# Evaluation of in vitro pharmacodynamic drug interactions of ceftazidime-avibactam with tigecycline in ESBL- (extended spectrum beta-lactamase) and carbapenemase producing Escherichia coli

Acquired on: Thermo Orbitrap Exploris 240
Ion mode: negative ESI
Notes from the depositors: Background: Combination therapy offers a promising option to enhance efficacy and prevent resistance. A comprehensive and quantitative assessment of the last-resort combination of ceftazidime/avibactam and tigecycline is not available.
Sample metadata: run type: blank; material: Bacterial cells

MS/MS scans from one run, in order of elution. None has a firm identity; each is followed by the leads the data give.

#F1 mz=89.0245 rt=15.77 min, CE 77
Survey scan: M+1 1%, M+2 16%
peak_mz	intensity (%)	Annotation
89.0247	100	C3H5O3- precursor
43.0190	51	C2H3O- loss of CH2O2
46.4890	7
44.3475	6
Assignment: Ion formula C3H5O3-; adduct and structure open. A better scan would help confirm this. Confidence 0.98.

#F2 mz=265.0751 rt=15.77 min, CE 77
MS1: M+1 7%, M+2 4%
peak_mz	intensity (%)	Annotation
59.0140	100	C2H3O2-
96.9604	40	HO4S-
249.0916	25
105.0078	24
104.9330	23
Assignment: Tentative composition C10H17O6S-. Confidence 0.57.

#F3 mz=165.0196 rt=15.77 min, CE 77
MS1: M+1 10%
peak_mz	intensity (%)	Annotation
121.0297	100	C7H5O2- loss of CO2
62.1954	22
165.0204	21	C8H5O4- precursor
97.8097	19
105.6959	18
47.4833	18
Assignment: C8H5O4-; most likely C8H6O4 as [M-H]-. No structure assigned. A better scan would help confirm this. Confidence 0.91.

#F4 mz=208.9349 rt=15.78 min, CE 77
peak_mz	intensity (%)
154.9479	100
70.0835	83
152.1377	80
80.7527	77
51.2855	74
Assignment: Tentative composition C5H3Cl2N2OS-. A better scan would help confirm this. Some main peaks are unassigned, so the spectrum may be mixed.

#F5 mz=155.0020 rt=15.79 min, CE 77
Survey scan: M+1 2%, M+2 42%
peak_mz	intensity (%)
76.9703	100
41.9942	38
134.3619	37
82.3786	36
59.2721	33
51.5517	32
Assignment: Tentative composition C3H7O5S-. A better scan would help confirm this.

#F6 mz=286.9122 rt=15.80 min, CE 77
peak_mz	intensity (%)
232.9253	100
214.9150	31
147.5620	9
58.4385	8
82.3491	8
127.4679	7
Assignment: Reads as inorganic or metal-containing ion. A better scan would help confirm this. Confidence 0.78.

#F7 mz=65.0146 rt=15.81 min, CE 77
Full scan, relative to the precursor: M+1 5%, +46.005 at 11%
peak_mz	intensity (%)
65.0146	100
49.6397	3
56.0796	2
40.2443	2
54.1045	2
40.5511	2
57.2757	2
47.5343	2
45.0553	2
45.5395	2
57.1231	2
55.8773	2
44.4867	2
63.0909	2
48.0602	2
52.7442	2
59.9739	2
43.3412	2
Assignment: Ion formula C3HN2-; adduct and structure open. A better scan would help confirm this.

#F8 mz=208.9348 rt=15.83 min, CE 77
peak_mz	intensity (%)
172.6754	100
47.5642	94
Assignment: Tentative composition C5H3Cl2N2OS-. A better scan would help confirm this. Some main peaks are unassigned, so the spectrum may be mixed.
